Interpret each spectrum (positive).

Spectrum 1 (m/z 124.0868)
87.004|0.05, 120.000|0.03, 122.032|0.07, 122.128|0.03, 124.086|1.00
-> Ion formula probably C6H10N3+. This scan alone may not settle the call. Retention 391 s.

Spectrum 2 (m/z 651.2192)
133.085|0.06, 166.095|0.05, 207.099|0.04 "C10H16NaO3+", 208.877|0.04, 276.158|0.04, 299.009|0.04, 326.064|0.04, 337.105|1.00, 338.110|0.26, 339.109|0.06
343.199|0.05, 355.287|0.05, 365.140|0.04, 397.185|0.04, 463.326|0.04, 634.847|0.04, 648.586|0.04, 649.449|0.63
-> Ion formula probably C36H36NaO10+. Confidence 0.82. Retention 388 s.

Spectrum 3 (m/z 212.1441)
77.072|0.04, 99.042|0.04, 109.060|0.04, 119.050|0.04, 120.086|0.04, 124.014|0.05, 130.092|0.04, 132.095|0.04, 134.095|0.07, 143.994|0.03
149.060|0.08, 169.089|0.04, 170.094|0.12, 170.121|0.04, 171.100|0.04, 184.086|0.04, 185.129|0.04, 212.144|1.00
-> Ion formula probably C15H18N+. Retention 387 s.

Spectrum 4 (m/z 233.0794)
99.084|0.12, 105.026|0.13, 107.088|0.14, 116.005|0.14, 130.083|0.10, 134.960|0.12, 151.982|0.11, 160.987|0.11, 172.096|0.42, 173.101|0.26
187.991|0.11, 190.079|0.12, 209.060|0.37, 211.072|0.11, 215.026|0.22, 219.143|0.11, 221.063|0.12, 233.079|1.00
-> Ion formula probably C11H14NaO4+. This ion alone may not settle the call. Some main peaks are unassigned, so the spectrum may be mixed. Retention 366 s.

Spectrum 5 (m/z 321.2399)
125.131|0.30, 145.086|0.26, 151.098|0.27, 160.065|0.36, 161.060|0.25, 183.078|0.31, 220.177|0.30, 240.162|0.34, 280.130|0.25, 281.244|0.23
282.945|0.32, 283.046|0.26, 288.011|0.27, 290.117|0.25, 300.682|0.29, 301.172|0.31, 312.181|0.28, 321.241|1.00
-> Ion formula probably C18H34NaO3+. This ion alone may not settle the call. Some main peaks are unassigned, so the spectrum may be mixed. Retention 370 s.

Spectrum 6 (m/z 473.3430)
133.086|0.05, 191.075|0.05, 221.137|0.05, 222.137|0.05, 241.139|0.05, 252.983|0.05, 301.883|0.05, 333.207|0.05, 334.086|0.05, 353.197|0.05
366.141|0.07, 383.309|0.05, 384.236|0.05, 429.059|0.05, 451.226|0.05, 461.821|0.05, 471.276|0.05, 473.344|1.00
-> Ion formula probably C24H50NaO7+. This ion alone may not settle the call. Retention 391 s.

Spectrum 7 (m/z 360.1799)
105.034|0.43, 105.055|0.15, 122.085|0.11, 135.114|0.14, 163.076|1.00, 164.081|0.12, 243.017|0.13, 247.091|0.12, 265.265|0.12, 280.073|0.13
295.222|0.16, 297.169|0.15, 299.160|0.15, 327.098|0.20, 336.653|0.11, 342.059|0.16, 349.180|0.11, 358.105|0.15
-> Ion formula probably C20H26NO5+. This scan alone may not settle the call. Some main peaks are unassigned, so the spectrum may be mixed. Retention 367 s.

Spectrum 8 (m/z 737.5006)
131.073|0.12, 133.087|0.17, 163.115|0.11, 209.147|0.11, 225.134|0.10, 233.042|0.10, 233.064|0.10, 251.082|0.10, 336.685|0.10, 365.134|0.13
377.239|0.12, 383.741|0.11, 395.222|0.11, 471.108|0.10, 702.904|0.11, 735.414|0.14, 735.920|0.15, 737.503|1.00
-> Ion formula probably C36H74NaO13+. This ion alone may not settle the call. Retention 382 s.

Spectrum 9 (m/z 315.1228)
105.033|0.20 "C7H5O+", 112.119|0.07, 128.063|0.07, 138.941|0.09, 149.061|1.00 "C9H9O2+ (loss of C9H10O3)", 149.084|0.12, 150.064|0.18, 151.064|0.06, 174.028|0.06, 217.088|0.08 "C13H13O3+ (loss of C5H6O2)"
236.023|0.08, 248.036|0.09, 253.277|0.08, 281.122|0.08, 283.990|0.09, 290.215|0.07, 306.140|0.06, 313.176|0.10
-> [M+H]+ of C18H18O5; best candidate, uncertain: Diethylene glycol dibenzoate, O=C(OCCOCCOC(=O)c1ccccc1)c1ccccc1. Confidence 0.54. Retention 364 s.
Structure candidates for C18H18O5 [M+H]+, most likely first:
Diethylene glycol dibenzoate, O=C(OCCOCCOC(=O)c1ccccc1)c1ccccc1: 54%
other: 46%

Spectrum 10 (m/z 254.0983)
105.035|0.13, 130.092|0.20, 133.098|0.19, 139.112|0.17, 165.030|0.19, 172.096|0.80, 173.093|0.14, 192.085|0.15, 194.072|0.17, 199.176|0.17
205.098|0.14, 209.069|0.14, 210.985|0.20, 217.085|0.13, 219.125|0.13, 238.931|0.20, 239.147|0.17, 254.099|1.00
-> Ion formula probably C10H17NNaO5+. This scan alone may not settle the call. Retention 382 s.

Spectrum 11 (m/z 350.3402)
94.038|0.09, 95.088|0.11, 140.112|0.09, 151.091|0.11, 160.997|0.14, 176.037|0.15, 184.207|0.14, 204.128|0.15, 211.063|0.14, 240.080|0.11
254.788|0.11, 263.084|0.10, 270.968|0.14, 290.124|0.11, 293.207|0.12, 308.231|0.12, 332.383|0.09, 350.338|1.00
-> Unknown. Retention 393 s.

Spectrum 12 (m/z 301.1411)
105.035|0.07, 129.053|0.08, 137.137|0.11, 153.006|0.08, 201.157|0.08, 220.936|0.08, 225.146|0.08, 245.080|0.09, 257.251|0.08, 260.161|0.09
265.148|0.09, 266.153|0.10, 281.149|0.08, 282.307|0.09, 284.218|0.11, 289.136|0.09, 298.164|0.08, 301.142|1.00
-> Composition C16H22NaO4+; not identified further. This ion alone may not settle the call. Retention 383 s.

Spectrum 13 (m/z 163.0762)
84.959|0.05, 105.033|0.41 "C7H5O+ (loss of C3H6O)", 105.069|0.03 "C8H9+ (loss of C2H2O2)", 106.037|0.10, 119.856|0.01, 123.093|0.04, 124.059|0.04, 129.053|0.03, 130.033|0.03, 131.023|0.01
139.978|0.06, 143.994|0.01, 153.974|0.02, 163.075|1.00 "C10H11O2+ (precursor)"
-> Composition C10H11O2+; not identified further. This scan alone may not settle the call. Confidence 0.97. Retention 375 s.
Structure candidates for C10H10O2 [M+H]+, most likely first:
Allyl benzoate, C=CCOC(=O)c1ccccc1: 26%
Benzoylacetone, CC(=O)CC(=O)c1ccccc1: 16%
cyclopropyl benzoate, O=C(OC1CC1)c1ccccc1: 5%
2-(oxiran-2-yl)-1-phenylethanone, O=C(CC1CO1)c1ccccc1: 3%
other: 50%

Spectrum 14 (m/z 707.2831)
143.082|0.11, 161.992|0.10, 179.073|0.13, 211.772|0.11, 215.103|0.10 "C12H16NaO2+", 351.127|0.11, 365.135|1.00, 365.237|0.09, 366.139|0.20, 393.193|0.11 "C21H29O7+"
403.103|0.12, 489.412|0.11, 504.650|0.11, 538.307|0.10, 542.818|0.14, 564.685|0.12, 658.401|0.13, 667.384|0.10
-> [2M+Na]+ of C20H22O5; best candidate, uncertain: Di(propylene glycol) dibenzoate, CC(COCC(C)OC(=O)c1ccccc1)OC(=O)c1ccccc1. This ion alone may not settle the call. Confidence 0.54. Retention 365 s.

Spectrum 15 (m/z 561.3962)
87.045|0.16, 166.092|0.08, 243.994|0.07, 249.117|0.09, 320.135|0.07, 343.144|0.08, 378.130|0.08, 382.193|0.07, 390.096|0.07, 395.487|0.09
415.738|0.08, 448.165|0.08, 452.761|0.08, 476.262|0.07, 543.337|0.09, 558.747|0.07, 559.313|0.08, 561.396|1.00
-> Ion formula probably C28H58NaO9+. This ion alone may not settle the call. Retention 387 s.

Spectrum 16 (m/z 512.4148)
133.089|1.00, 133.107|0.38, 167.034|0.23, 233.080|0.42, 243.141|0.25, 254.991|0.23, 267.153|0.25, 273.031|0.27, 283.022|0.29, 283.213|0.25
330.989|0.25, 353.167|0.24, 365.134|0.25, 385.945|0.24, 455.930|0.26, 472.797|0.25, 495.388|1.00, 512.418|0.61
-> Composition C26H58NO8+; not identified further. This scan alone may not settle the call. Some main peaks are unassigned, so the spectrum may be mixed. Retention 393 s.

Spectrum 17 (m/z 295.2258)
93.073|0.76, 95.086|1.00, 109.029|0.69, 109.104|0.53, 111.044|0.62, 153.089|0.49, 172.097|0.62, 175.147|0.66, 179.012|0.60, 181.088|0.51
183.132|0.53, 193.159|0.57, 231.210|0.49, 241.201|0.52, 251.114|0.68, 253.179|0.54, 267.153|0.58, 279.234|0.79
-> Ion formula probably C18H31O3+. Some main peaks are unassigned, so the spectrum may be mixed. Retention 380 s.

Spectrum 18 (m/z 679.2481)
216.131|0.08, 239.060|0.08, 322.180|0.08, 337.105|1.00, 338.108|0.21, 339.103|0.20, 358.203|0.08, 363.180|0.10, 365.133|0.98, 366.138|0.24
367.137|0.11, 390.006|0.09, 396.230|0.08, 408.007|0.08, 411.214|0.09, 540.213|0.08 "C32H26N7O2+ (loss of C3H9NO3S)", 560.115|0.08, 599.325|0.09
-> Ion formula probably C35H35N8O5S+. Confidence 0.57. Retention 368 s.
Structure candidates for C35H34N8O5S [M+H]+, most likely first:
[C-]#[N+]C(=Cc1cc2c(s1)-c1ccc(N(C)CCOC(=O)NCc3ccc(COc4nc(N)nc5nc[nH]c45)cc3)cc1C2(C)C)C(=O)OC: 29%
COC(=O)C(C#N)=Cc1cc2c(s1)-c1ccc(N(C)CCOC(=O)NCc3ccc(COc4nc(N)nc5nc[nH]c45)cc3)cc1C2(C)C: 8%
other: 63%

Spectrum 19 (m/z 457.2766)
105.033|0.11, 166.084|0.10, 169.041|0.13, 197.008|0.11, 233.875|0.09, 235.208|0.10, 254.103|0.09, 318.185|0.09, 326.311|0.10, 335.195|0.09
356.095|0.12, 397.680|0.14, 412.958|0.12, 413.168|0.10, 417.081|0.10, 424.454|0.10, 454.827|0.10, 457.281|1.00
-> Ion formula probably C22H42NaO8+. This ion alone may not settle the call. Retention 367 s.

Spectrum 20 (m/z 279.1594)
83.084|0.04 "C6H11+ (loss of C10H12O4)", 95.087|0.05 "C7H11+ (loss of C9H12O4)", 100.112|0.04, 121.024|0.05, 126.044|0.04, 135.857|0.05, 149.024|1.00 "C8H5O3+ (loss of C8H18O)", 150.025|0.10, 150.054|0.05, 153.166|0.06
162.993|0.04, 167.034|0.05 "C8H7O4+ (loss of C8H16)", 174.936|0.05, 179.185|0.05, 205.087|0.12 "C12H13O3+ (loss of C4H10O)", 213.012|0.05, 220.168|0.05, 263.236|0.09
-> Tentatively Dibutyl phthalate, CCCCOC(=O)c1ccccc1C(=O)OCCCC or a related isomer (C16H22O4, [M+H]+). Likely class: Benzene and substituted derivatives. Confidence 0.52. Retention 386 s.
Structure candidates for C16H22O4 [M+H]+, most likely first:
Dibutyl phthalate, CCCCOC(=O)c1ccccc1C(=O)OCCCC: 11%
Diisobutyl phthalate, CC(C)COC(=O)c1ccccc1C(=O)OCC(C)C: 6%
other: 83%

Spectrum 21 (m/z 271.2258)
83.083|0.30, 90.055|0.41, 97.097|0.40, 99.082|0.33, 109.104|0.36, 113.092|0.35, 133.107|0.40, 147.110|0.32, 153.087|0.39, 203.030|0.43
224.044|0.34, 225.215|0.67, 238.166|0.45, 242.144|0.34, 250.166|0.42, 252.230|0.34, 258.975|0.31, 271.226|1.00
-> Ion formula probably C16H31O3+. This scan alone may not settle the call. Some main peaks are unassigned, so the spectrum may be mixed. Retention 367 s.

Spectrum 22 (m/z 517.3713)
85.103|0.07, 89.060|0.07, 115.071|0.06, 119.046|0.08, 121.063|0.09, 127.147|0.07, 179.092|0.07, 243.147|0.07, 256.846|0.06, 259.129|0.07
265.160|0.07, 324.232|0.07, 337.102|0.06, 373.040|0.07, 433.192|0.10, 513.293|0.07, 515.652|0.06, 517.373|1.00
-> Ion formula probably C26H54NaO8+. This ion alone may not settle the call. Retention 385 s.

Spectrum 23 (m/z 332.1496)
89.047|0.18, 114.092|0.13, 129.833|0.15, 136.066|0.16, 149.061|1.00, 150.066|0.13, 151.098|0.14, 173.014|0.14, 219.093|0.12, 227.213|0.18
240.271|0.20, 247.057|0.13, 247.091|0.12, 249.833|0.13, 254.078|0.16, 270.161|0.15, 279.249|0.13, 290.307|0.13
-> Ion formula probably C18H22NO5+. This scan alone may not settle the call. Retention 383 s.

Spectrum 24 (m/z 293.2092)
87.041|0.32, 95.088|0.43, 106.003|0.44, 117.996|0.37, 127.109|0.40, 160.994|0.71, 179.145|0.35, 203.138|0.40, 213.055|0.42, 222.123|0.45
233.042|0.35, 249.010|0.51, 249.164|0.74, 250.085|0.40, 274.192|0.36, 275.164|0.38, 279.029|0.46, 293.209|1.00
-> Composition C16H30NaO3+; not identified further. This ion alone may not settle the call. Some main peaks are unassigned, so the spectrum may be mixed. Retention 369 s.

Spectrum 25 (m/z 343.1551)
105.034|0.27 "C7H5O+", 106.038|0.06, 163.076|1.00 "C10H11O2+ (loss of C10H12O3)", 164.079|0.12, 165.082|0.03
-> Tentatively Di(propylene glycol) dibenzoate, CC(COCC(C)OC(=O)c1ccccc1)OC(=O)c1ccccc1 or a related isomer (C20H22O5, [M+H]+). This scan alone may not settle the call. Confidence 0.56. Retention 374 s.
Structure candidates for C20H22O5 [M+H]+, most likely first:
Di(propylene glycol) dibenzoate, CC(COCC(C)OC(=O)c1ccccc1)OC(=O)c1ccccc1: 31%
2-(2-benzoyloxypropoxy)propyl benzoate, CC(COC(=O)c1ccccc1)OCC(C)OC(=O)c1ccccc1: 4%
3-(3-benzoyloxypropoxy)propyl benzoate, O=C(OCCCOCCCOC(=O)c1ccccc1)c1ccccc1: 4%
other: 61%

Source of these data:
Source: Homo sapiens
Instrument: maXis (Bruker Daltonics maXis series)
Preparation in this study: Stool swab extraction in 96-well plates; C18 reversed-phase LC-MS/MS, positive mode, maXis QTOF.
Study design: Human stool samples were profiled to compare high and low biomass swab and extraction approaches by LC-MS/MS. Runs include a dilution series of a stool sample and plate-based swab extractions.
Material: human stool
Study: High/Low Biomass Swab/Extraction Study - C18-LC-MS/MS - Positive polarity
